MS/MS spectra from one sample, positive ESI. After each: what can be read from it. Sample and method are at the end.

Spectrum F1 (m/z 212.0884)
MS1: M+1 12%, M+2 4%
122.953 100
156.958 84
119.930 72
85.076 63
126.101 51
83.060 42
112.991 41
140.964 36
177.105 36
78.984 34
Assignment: No confident formula. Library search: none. Elutes at 360 s. Energy setting: 15.

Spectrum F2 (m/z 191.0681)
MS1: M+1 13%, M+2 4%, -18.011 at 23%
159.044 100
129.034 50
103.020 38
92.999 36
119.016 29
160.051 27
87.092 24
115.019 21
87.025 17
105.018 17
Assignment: No confident formula. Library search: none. Elutes at 344 s. Energy setting: 15.

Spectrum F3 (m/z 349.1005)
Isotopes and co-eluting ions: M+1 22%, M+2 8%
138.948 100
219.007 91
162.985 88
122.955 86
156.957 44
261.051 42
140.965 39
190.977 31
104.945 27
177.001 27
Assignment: No confident formula. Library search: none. Elutes at 346 s. Energy setting: 15.

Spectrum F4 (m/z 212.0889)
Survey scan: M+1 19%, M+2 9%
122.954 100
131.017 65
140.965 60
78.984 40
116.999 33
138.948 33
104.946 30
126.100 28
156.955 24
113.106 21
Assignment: No confident formula. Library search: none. Elutes at 350 s. Energy setting: 15.

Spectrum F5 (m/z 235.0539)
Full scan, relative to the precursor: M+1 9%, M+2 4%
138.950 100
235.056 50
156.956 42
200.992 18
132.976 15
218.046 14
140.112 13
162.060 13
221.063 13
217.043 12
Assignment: Losses from the precursor: H2O to 217.043. No confident formula. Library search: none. Elutes at 350 s. Energy setting: 15.

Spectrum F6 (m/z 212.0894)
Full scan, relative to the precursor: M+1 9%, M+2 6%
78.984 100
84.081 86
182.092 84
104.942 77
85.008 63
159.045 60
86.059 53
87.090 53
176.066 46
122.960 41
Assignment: No confident formula. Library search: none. Elutes at 341 s. Energy setting: 15.

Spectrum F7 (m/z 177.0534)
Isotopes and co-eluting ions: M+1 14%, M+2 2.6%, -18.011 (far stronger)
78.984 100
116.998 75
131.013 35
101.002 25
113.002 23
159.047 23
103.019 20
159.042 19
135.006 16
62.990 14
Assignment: Losses from the precursor: H2O to 159.042, C3H6 to 135.006. No confident formula. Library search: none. Elutes at 357 s. Energy setting: 15.

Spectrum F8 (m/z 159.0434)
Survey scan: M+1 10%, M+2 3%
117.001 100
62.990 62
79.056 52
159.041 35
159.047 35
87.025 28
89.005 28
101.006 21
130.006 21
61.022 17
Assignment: No confident formula. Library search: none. Elutes at 360 s. Energy setting: 15.

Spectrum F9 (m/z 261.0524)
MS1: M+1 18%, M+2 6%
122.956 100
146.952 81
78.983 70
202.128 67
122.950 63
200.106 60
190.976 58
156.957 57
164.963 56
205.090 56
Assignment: No confident formula. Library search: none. Elutes at 339 s. Energy setting: 15.

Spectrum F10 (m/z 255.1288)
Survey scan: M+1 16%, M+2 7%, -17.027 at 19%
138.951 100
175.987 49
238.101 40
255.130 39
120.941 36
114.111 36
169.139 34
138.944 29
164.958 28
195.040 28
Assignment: Losses from the precursor: NH3 to 238.101, C2H8NO4P to 114.111. No confident formula. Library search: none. Elutes at 355 s. Energy setting: 15.

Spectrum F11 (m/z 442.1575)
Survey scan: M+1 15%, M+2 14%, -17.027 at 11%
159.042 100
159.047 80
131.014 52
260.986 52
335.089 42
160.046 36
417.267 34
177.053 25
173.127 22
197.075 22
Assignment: Ranked ion formulas (unconfirmed): C21H29KN3O3S+ (87% of fragment height). Top candidate: [M+K]+ of C21H29N3O3S. Under C21H29KN3O3S+: fragments: 177.053 C10H9O3+, 173.127 C8H17N2O2+, 159.047 C7H11O2S+. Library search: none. Elutes at 356 s. Energy setting: 15.

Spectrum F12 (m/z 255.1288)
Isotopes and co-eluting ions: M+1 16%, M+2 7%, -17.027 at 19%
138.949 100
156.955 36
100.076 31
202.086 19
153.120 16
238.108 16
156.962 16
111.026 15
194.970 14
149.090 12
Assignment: No confident formula. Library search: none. Elutes at 353 s. Energy setting: 15.

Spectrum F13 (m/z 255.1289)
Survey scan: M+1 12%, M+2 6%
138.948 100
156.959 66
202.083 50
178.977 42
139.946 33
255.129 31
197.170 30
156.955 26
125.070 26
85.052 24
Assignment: No confident formula. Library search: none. Elutes at 332 s. Energy setting: 15.

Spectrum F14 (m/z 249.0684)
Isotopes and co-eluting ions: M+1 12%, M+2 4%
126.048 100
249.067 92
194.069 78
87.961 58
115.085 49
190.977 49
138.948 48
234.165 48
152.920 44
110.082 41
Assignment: No confident formula. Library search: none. Elutes at 353 s. Energy setting: 15.

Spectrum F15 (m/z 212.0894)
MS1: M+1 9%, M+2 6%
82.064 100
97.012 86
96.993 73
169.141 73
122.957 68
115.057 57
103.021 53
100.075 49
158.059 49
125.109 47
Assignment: Losses from the precursor: 3 H2O to 158.059. No confident formula. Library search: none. Elutes at 339 s. Energy setting: 15.

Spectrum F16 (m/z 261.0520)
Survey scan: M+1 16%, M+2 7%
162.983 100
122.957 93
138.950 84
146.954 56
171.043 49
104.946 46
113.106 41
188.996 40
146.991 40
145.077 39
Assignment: No confident formula. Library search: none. Elutes at 360 s. Energy setting: 15.

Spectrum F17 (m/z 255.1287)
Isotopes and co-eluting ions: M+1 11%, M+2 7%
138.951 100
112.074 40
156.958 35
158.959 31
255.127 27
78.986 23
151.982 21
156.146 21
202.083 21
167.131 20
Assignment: No confident formula. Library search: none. Elutes at 344 s. Energy setting: 15.

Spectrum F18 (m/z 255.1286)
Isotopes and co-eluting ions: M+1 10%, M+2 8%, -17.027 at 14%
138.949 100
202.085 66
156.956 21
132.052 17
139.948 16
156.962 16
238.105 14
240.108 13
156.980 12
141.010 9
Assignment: No confident formula. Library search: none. Elutes at 364 s. Energy setting: 15.

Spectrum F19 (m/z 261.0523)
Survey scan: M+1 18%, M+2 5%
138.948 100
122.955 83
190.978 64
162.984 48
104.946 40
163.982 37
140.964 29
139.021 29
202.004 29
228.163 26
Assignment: No confident formula. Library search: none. Elutes at 350 s. Energy setting: 15.

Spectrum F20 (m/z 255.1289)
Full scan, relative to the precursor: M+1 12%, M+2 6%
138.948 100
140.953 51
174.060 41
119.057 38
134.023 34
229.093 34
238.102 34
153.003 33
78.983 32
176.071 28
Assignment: Losses from the precursor: NH3 to 238.102. No confident formula. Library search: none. Elutes at 331 s. Energy setting: 15.

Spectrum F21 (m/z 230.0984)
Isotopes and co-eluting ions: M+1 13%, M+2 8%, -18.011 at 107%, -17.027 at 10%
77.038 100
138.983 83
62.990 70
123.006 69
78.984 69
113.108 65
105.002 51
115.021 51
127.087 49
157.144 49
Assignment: No confident formula. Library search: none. Elutes at 356 s. Energy setting: 15.

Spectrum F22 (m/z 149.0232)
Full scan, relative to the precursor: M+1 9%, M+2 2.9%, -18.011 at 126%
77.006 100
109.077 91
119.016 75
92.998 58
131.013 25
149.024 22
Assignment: Losses from the precursor: H2O to 131.013. No confident formula. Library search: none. Elutes at 342 s. Energy setting: 15.

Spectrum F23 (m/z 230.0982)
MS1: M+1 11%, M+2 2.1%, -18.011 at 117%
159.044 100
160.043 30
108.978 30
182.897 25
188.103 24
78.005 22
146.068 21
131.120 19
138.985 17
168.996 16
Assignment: No confident formula. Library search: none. Elutes at 345 s. Energy setting: 15.

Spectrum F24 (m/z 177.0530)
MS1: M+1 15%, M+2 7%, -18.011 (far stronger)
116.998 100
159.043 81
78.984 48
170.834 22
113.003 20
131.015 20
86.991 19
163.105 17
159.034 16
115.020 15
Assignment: Losses from the precursor: H2O to 159.043. No confident formula. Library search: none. Elutes at 346 s. Energy setting: 15.

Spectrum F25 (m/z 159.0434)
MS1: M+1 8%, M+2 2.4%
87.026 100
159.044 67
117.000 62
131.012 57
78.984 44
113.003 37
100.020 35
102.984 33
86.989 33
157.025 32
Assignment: Losses from the precursor: C2H4 to 131.012. No confident formula. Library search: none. Elutes at 349 s. Energy setting: 15.

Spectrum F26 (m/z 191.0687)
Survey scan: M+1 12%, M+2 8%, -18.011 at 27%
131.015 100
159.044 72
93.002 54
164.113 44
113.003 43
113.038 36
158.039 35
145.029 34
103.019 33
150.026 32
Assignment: No confident formula. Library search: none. Elutes at 357 s. Energy setting: 15.

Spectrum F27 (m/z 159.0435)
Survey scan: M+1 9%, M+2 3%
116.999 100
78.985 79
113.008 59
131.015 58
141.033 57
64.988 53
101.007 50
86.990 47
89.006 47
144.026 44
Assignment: Losses from the precursor: H2O to 141.033. No confident formula. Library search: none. Elutes at 339 s. Energy setting: 15.

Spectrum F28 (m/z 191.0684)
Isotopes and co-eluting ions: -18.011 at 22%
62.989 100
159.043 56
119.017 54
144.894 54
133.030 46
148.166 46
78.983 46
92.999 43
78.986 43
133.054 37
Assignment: Losses from the precursor: CH4O to 159.043. No confident formula. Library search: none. Elutes at 333 s. Energy setting: 15.

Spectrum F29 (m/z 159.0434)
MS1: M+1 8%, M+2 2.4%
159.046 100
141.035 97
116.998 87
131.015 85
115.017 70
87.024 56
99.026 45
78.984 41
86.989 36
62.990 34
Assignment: No confident formula. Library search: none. Elutes at 350 s. Energy setting: 15.

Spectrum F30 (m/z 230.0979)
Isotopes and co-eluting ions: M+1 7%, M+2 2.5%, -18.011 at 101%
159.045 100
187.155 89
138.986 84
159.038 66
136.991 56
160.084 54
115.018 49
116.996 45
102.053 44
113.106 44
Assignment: No confident formula. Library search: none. Elutes at 333 s. Energy setting: 15.

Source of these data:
Mass spectrometer: Waters SYNAPT G2-S
